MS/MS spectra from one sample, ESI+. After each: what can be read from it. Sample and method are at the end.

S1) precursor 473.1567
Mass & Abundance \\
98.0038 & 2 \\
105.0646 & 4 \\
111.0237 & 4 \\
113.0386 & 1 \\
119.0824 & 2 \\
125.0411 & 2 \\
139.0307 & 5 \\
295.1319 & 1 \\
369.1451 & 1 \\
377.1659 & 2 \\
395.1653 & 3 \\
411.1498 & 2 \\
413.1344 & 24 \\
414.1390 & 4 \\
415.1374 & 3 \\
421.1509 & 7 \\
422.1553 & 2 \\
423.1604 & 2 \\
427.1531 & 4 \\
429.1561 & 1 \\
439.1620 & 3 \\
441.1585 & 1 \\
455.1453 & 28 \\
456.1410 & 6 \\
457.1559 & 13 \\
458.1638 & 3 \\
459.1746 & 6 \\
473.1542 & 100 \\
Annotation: Neutral losses: H2O to 455.1453, C2H4O2 to 413.1344. Tentative formulas, best first: C24H29N2O4S2+, score 0.17. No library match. RT = 15.3 min

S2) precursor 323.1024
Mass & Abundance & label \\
105.0597 & 2 &  \\
142.0636 & 1 &  \\
143.0742 & 1 &  \\
177.0536 & 1 &  \\
180.0818 & 3 &  \\
205.0790 & 2 &  \\
206.0878 & 2 &  \\
207.0860 & 1 &  \\
263.0826 & 70 & C16H11N2O2+ loss of C2H4O2 \\
264.0833 & 14 &  \\
265.0955 & 1 &  \\
281.0920 & 58 & C16H13N2O3+ loss of C2H2O \\
282.0927 & 9 &  \\
283.0977 & 2 &  \\
291.0751 & 25 & C17H11N2O3+ loss of CH4O \\
292.0824 & 4 &  \\
304.1057 & 2 &  \\
306.2208 & 6 &  \\
307.2223 & 2 &  \\
309.0859 & 100 & C17H13N2O4+ loss of CH2 \\
310.0892 & 19 &  \\
311.0865 & 4 &  \\
323.1013 & 57 & precursor \\
Annotation: Tentatively COC(=O)c1cc2c([nH]c3ccccc32)c(-c2ccc(CO)o2)n1 (C18H14N2O4, [M+H]+). RT = 15.4 min.
Candidates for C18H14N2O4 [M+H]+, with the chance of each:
- COC(=O)c1cc2c([nH]c3ccccc32)c(-c2ccc(CO)o2)n1 (0.61)
- none of these (0.39)

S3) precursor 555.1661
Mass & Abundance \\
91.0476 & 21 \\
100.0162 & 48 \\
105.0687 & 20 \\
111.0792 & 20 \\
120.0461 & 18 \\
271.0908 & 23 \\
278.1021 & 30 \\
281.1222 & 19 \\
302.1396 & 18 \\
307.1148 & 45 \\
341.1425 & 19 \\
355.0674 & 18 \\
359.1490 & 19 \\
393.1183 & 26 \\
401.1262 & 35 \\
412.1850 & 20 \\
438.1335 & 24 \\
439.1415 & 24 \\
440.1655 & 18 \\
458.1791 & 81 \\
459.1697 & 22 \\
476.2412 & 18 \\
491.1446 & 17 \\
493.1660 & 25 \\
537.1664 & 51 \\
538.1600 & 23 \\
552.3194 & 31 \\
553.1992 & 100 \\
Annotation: Neutral losses: CH2O2 + H2O to 491.1446. Formula: undetermined. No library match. RT = 15.5 min

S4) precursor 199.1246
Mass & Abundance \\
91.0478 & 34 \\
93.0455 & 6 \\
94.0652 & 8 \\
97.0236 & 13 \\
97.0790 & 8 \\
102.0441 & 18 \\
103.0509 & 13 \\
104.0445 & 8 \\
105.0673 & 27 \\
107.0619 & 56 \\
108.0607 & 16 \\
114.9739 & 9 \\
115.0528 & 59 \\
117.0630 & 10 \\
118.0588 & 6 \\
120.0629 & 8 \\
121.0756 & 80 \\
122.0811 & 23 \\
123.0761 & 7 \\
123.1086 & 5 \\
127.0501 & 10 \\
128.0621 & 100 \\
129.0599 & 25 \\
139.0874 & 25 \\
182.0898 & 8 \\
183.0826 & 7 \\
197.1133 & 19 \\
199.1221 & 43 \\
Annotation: Neutral losses: C6H6 to 121.0756, C3H9NO2 to 108.0607. By mass alone: 94.0652 C6H8N+. Tentative formulas, best first: C13H15N2+, score 0.41. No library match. RT = 15.9 min

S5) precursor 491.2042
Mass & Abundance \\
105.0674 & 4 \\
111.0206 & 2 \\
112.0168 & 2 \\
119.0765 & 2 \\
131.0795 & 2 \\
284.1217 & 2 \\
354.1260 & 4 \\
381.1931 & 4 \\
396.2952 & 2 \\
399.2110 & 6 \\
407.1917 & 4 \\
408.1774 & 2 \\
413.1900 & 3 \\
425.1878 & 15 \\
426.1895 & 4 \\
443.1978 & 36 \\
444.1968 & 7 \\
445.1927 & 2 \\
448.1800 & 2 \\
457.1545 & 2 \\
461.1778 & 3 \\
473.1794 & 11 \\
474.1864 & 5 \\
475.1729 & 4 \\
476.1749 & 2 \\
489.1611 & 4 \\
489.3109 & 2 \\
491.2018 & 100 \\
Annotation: Neutral losses: CH4S to 443.1978. By mass alone: 131.0795 C5H11N2O2+. Formula: undetermined. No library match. RT = 15.9 min

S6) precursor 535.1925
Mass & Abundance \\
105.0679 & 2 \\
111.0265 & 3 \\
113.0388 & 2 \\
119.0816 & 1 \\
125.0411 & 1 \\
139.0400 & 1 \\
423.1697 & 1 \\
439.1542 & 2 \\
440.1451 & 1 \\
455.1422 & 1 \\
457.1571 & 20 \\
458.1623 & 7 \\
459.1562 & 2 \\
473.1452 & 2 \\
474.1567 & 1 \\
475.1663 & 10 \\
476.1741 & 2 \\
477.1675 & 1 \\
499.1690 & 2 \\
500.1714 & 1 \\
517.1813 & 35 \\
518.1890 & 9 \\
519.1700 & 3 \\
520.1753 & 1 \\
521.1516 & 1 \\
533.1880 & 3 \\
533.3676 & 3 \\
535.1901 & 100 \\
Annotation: Neutral losses: H2O to 517.1813, C2H4O2 to 475.1663. Tentative formulas, best first: C25H31N2O11+, score 0.49. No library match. RT = 16.0 min

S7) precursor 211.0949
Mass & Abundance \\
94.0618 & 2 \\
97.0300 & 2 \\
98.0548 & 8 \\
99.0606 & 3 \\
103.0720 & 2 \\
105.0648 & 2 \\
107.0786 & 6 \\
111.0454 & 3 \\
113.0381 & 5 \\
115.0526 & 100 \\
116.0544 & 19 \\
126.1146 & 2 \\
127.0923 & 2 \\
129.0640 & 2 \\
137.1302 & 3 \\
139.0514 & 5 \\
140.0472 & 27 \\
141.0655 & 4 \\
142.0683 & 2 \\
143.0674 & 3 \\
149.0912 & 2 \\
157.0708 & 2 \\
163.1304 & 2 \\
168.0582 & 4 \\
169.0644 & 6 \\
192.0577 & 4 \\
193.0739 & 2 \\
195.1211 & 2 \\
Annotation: Tentative formulas, best first: C11H15O4+, score 0.18. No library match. RT = 16.1 min

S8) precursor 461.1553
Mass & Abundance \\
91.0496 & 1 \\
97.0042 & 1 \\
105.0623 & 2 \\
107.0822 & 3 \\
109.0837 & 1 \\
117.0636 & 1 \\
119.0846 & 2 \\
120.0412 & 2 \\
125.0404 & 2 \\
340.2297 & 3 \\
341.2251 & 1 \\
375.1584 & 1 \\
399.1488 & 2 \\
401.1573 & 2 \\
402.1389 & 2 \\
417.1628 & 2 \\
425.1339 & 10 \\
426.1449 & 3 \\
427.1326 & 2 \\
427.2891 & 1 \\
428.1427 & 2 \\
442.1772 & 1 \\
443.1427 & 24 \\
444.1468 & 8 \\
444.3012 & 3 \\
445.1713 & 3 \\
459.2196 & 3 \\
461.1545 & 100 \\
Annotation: Neutral losses: H2O to 443.1427, 2 H2O to 425.1339. Formula: undetermined. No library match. RT = 16.1 min

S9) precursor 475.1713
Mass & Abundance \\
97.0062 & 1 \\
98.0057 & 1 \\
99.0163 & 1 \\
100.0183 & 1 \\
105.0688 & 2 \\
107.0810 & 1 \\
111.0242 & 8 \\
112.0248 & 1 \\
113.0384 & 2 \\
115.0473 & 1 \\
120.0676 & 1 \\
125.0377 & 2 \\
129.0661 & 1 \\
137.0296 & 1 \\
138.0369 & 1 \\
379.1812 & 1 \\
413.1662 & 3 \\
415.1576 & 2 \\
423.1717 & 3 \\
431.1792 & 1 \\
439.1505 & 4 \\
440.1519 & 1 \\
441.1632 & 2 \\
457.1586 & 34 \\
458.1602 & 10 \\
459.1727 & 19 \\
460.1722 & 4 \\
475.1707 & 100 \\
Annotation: Neutral losses: H2O to 457.1586, 2 H2O to 439.1505. Tentative formulas, best first: C21H28N2NaO9+, score 0.18. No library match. RT = 16.3 min

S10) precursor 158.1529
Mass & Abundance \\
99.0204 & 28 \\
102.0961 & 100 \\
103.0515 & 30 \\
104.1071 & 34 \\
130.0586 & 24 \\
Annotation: Best ion formula, uncertain: C9H20NO+. This scan alone may not settle the call. Much of the strong signal is not assigned to this ion. RT = 16.3 min

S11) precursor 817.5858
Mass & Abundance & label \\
255.2127 & 7 &  \\
257.2271 & 8 & C19H29+ \\
273.2188 & 9 & C19H29O+ \\
285.2604 & 13 &  \\
286.2620 & 6 &  \\
295.2400 & 6 & C22H31+ \\
296.2448 & 5 &  \\
313.2497 & 12 & C22H33O+ \\
314.2477 & 8 &  \\
331.2622 & 26 & C22H35O2+ \\
332.2649 & 17 &  \\
337.2537 & 4 &  \\
355.2586 & 34 & C24H35O2+ \\
356.2668 & 20 &  \\
357.2657 & 5 &  \\
373.2726 & 33 & C24H37O3+ \\
374.2778 & 27 &  \\
377.2203 & 5 & C29H29+ \\
391.2830 & 78 & C24H39O4+ \\
392.2862 & 51 &  \\
393.2903 & 8 &  \\
409.2905 & 100 &  \\
410.2938 & 59 &  \\
411.2996 & 15 &  \\
421.2900 & 100 &  \\
422.2939 & 21 &  \\
440.2175 & 4 &  \\
465.1660 & 4 &  \\
Annotation: Best ion formula, uncertain: C48H81O10+. RT = 16.4 min

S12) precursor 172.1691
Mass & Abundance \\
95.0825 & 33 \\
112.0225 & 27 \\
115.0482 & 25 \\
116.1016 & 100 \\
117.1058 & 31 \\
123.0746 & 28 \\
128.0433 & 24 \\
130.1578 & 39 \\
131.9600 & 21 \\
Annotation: Ion C10H22NO+, likely [M+H]+ of C10H21NO; structure open. Much of the strong signal is not assigned to this ion. RT = 16.8 min

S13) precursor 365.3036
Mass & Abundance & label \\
91.0506 & 12 &  \\
93.0663 & 11 &  \\
95.0808 & 71 &  \\
103.0514 & 14 &  \\
105.0690 & 90 & C8H9+ \\
107.0839 & 76 & C8H11+ \\
108.0981 & 16 &  \\
109.0814 & 25 &  \\
110.1036 & 10 &  \\
111.1089 & 13 &  \\
119.0856 & 18 & C9H11+ \\
120.0844 & 11 &  \\
121.0984 & 26 &  \\
123.0810 & 12 & C8H11O+ \\
132.0514 & 11 &  \\
133.0999 & 10 & C10H13+ \\
134.0995 & 10 &  \\
140.1200 & 10 &  \\
269.0554 & 11 &  \\
270.2379 & 12 &  \\
283.0750 & 10 &  \\
311.2755 & 22 & C23H35+ loss of 3 H2O \\
329.2786 & 88 & C23H37O+ loss of 2 H2O \\
347.2900 & 97 & C23H39O2+ loss of H2O \\
348.2989 & 19 &  \\
349.0732 & 18 &  \\
363.2476 & 100 &  \\
365.3022 & 44 & precursor \\
Annotation: Best ion formula, uncertain: C23H41O3+. RT = 16.9 min

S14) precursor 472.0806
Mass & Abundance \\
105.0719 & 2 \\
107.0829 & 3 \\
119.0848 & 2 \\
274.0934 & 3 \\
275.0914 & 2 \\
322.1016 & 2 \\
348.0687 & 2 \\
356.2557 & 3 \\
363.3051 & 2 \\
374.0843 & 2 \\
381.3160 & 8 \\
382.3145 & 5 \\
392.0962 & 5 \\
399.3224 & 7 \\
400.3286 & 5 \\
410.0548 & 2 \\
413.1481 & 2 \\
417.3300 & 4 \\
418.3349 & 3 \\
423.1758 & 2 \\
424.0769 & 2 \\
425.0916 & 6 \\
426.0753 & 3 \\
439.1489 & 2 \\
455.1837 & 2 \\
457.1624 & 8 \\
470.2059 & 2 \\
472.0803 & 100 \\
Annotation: Neutral losses: CH2O2 to 426.0753, CH4S to 424.0769. Formula: undetermined. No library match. RT = 17.1 min

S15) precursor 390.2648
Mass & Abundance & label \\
91.0472 & 4 &  \\
93.0627 & 2 &  \\
95.0815 & 9 &  \\
104.0450 & 3 &  \\
105.0693 & 18 & C8H9+ \\
107.0855 & 7 & C8H11+ \\
109.1013 & 8 & C8H13+ \\
119.0840 & 8 & C9H11+ \\
120.0414 & 6 &  \\
121.0958 & 6 &  \\
123.1103 & 2 &  \\
132.0437 & 28 & C8H6NO+ \\
133.0470 & 4 &  \\
133.0962 & 4 &  \\
134.0587 & 2 & C8H8NO+ \\
147.1156 & 3 & C11H15+ \\
150.0558 & 16 & C8H8NO2+ \\
151.0606 & 2 &  \\
336.2261 & 5 &  \\
353.2379 & 3 &  \\
354.2389 & 32 & C23H32NO2+ loss of 2 H2O \\
355.2452 & 10 &  \\
370.2284 & 2 &  \\
371.2581 & 3 &  \\
372.2500 & 24 & C23H34NO3+ loss of H2O \\
373.2615 & 2 &  \\
388.2446 & 4 &  \\
390.2622 & 100 & precursor \\
Annotation: Ion C23H36NO4+, likely [M+H]+ of C23H35NO4; structure open. RT = 17.4 min

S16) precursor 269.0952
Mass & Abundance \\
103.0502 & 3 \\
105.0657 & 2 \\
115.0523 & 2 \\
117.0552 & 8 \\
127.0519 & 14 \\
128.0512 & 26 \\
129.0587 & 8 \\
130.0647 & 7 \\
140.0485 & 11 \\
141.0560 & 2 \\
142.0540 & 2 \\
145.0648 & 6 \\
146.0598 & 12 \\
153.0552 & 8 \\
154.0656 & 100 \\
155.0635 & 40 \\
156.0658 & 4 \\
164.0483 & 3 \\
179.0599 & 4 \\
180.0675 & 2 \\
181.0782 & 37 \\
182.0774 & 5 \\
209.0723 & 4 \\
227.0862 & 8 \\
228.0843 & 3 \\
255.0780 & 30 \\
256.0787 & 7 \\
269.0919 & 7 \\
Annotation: Tentative formulas, best first: C12H17N2O3S+, score 0.40. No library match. RT = 17.7 min

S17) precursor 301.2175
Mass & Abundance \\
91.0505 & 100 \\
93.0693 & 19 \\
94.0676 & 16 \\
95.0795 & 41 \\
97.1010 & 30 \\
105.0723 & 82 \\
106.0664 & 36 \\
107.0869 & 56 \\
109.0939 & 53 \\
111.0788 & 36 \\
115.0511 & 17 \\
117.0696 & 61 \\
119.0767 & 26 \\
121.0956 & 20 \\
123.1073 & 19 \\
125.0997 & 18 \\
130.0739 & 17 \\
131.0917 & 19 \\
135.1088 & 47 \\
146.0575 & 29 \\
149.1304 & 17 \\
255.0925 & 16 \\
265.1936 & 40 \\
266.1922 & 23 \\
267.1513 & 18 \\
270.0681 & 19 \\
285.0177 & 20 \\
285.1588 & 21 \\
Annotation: Neutral losses: 2 H2O to 265.1936. By mass alone: 107.0869 C8H11+, 97.1010 C7H13+. Formula: undetermined. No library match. RT = 17.8 min

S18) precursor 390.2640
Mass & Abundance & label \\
91.0493 & 9 &  \\
95.0818 & 6 &  \\
104.0487 & 15 & C7H6N+ \\
105.0575 & 13 &  \\
107.0838 & 9 & C8H11+ \\
109.0973 & 7 &  \\
119.0810 & 9 &  \\
120.0410 & 9 &  \\
130.0592 & 9 &  \\
132.0428 & 100 & C8H6NO+ \\
133.0522 & 10 &  \\
150.0531 & 25 & C8H8NO2+ \\
324.1961 & 48 & C21H26NO2+ loss of C2H10O2 \\
325.1956 & 6 &  \\
342.2052 & 47 & C21H28NO3+ loss of C2H8O \\
353.2475 & 5 &  \\
354.2386 & 38 & C23H32NO2+ loss of 2 H2O \\
355.2487 & 22 &  \\
356.2559 & 6 &  \\
360.2142 & 13 & C21H30NO4+ loss of C2H6 \\
370.2300 & 17 &  \\
370.3254 & 7 &  \\
371.3151 & 7 &  \\
372.2538 & 65 & C23H34NO3+ loss of H2O \\
373.2544 & 16 &  \\
374.2246 & 6 &  \\
388.2414 & 11 &  \\
390.2665 & 21 & precursor \\
Annotation: Best ion formula, uncertain: C23H36NO4+. RT = 18.4 min

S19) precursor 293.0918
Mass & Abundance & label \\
121.0310 & 2 &  \\
128.0467 & 5 &  \\
129.0546 & 1 &  \\
130.0535 & 1 &  \\
146.0597 & 7 & C9H8NO+ loss of C8H5NO2 \\
149.0260 & 4 &  \\
169.0628 & 2 &  \\
177.0557 & 2 &  \\
178.0610 & 2 &  \\
179.0600 & 3 &  \\
205.0791 & 10 &  \\
206.0798 & 2 &  \\
251.0816 & 26 & C15H11N2O2+ loss of C2H2O \\
252.1003 & 2 &  \\
261.0659 & 11 & C16H9N2O2+ loss of CH4O \\
262.0706 & 3 &  \\
265.0605 & 2 &  \\
274.0930 & 2 &  \\
279.0750 & 100 & C16H11N2O3+ loss of CH2 \\
280.0800 & 19 &  \\
281.0858 & 1 &  \\
293.0930 & 25 & precursor \\
Annotation: Ion C17H13N2O3+, likely [M+H]+ of C17H12N2O3; structure open. RT = 18.5 min.
Candidates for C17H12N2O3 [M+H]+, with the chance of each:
- methyl 1-(furan-3-yl)-9H-pyrido[3,4-b]indole-3-carboxylate, COC(=O)c1cc2c([nH]c3ccccc32)c(-c2ccoc2)n1 (0.43)
- methyl 1-(furan-2-yl)-9H-pyrido[3,4-b]indole-3-carboxylate, COC(=O)c1cc2c([nH]c3ccccc32)c(-c2ccco2)n1 (0.18)
- COC(=O)c1ccnc2cc(-c3cc4ccccc4o3)[nH]c12 (0.07)
- none of these (0.32)

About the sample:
Organism or sample type: Streptomyces
Mass spectrometer: micrOTOF-Q II
Run details: insecticidal activity class: C; setting: deep sea; method: C18 reverse phase, ESI positive, micrOTOF-Q II; material: bacterial culture extract; extract: ethyl acetate; medium: A1 liquid medium
Title: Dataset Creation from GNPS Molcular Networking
